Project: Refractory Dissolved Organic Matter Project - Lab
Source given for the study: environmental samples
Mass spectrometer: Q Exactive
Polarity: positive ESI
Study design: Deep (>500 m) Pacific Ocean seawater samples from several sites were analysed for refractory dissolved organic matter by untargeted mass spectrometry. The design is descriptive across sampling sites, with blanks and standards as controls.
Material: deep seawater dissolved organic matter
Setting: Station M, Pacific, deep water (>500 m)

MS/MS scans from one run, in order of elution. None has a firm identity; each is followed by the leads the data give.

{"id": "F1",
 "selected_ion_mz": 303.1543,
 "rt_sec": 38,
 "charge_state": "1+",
 "ms2": [[183.899, 24], [201.122, 100, "C9H17N2O3+"], [243.133, 99, "C11H19N2O4+ (C2H4O2 lost)"], [285.123, 32]]}
ID: Likely formula C13H22N2O6 ([M+H]+, ion C13H23N2O6+). Confidence 0.79.
Structure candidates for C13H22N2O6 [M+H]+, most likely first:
CN=C1CC(O)(CO)CC(NC(C(=O)O)C(C)O)=C1OC: 29%
Palythinol, COC1=C(NC(C)CO)CC(O)(CO)CC1=NCC(=O)O: 4%
CC(=O)OCCCNC(=O)CC(=O)NCCCOC(C)=O: 4%
something else: 63%

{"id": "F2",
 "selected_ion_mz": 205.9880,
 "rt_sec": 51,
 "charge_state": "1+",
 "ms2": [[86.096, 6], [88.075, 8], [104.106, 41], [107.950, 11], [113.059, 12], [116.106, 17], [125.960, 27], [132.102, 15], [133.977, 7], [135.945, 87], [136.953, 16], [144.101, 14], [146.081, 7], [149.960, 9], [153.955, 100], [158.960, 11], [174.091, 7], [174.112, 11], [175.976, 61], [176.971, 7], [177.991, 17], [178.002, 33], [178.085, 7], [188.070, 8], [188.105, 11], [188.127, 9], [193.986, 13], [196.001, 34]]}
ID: Reads as inorganic or metal-containing ion. Confidence 0.80.

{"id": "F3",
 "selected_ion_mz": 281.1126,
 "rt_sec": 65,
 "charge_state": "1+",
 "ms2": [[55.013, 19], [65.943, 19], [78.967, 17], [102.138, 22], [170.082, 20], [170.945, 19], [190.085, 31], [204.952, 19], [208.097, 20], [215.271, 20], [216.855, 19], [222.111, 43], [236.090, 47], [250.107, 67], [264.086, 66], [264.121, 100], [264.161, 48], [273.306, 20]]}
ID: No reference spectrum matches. No confident formula. Neutral losses: NH3 to 264.086, CH3NO to 236.090.

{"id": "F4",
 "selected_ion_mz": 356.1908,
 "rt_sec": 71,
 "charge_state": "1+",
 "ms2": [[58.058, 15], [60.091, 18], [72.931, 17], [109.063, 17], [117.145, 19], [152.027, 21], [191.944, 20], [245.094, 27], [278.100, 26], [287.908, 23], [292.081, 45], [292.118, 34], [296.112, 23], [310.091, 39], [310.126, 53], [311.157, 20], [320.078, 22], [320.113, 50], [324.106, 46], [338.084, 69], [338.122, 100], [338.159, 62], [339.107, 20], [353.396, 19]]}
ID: Ion formula probably C14H30NO9+. This ion alone may not settle the call.

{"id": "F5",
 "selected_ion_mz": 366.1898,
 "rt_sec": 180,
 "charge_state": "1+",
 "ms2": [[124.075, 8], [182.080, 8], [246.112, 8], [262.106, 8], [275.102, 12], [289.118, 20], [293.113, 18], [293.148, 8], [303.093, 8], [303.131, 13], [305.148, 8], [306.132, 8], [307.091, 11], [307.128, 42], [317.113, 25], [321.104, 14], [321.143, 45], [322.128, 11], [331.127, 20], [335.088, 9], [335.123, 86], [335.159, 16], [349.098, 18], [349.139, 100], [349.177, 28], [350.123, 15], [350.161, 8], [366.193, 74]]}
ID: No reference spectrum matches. No confident formula. By mass alone: 124.075 C7H10NO+.

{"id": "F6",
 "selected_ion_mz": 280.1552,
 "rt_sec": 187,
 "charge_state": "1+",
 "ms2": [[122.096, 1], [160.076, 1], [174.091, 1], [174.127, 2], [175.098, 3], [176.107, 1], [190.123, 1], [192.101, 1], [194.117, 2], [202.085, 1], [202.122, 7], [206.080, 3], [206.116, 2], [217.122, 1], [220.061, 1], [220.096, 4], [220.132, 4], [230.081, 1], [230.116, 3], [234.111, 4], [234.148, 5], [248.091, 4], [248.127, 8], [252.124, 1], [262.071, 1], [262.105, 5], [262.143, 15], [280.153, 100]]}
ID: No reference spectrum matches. No confident formula. By mass alone: 174.127 C12H16N+, 122.096 C8H12N+.

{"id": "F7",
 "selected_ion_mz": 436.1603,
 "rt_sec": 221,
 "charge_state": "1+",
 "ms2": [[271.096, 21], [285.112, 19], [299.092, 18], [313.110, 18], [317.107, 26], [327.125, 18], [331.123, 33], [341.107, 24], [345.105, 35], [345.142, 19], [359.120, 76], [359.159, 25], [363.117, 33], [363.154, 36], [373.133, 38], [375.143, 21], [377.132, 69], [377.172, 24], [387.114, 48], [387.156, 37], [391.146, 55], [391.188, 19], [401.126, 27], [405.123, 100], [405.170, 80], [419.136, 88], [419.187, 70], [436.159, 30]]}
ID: Ion formula probably C21H26NO9+.

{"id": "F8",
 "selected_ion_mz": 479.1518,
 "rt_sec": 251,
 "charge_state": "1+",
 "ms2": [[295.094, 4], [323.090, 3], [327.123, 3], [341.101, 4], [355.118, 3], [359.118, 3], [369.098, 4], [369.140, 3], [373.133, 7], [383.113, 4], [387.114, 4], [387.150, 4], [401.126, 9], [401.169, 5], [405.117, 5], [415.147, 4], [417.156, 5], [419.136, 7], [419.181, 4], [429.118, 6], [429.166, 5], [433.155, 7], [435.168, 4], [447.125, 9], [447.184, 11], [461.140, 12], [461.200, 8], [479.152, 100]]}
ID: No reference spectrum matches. No confident formula. Neutral losses: H2O to 461.140, CH4O to 447.125.

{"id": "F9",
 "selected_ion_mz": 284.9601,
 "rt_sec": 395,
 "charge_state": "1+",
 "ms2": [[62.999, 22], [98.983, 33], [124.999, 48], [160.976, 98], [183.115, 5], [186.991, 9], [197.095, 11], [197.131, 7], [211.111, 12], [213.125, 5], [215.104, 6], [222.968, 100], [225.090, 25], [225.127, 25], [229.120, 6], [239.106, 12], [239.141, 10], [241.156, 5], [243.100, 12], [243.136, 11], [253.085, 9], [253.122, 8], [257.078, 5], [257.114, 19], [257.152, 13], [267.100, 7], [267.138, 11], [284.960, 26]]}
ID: [M+H]+ of C6H12Cl3O4P; best candidate, uncertain: Tris(2-chloroethyl) phosphate, O=P(OCCCl)(OCCCl)OCCCl. Likely class: Organic phosphoric acids and derivatives. Confidence 0.61.
Structure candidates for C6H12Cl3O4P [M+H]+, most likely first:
Tris(2-chloroethyl) phosphate, O=P(OCCCl)(OCCCl)OCCCl: 61%
something else: 39%

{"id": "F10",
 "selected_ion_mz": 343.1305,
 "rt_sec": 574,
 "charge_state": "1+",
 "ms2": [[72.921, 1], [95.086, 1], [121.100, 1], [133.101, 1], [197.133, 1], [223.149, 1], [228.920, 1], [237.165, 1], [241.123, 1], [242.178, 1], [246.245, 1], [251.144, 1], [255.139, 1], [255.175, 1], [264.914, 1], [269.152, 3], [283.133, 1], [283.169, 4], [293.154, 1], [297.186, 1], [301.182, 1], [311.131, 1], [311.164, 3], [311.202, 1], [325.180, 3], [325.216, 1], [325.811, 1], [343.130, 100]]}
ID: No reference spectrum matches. No confident formula. By mass alone: 133.101 C10H13+, 121.100 C9H13+, 95.086 C7H11+.
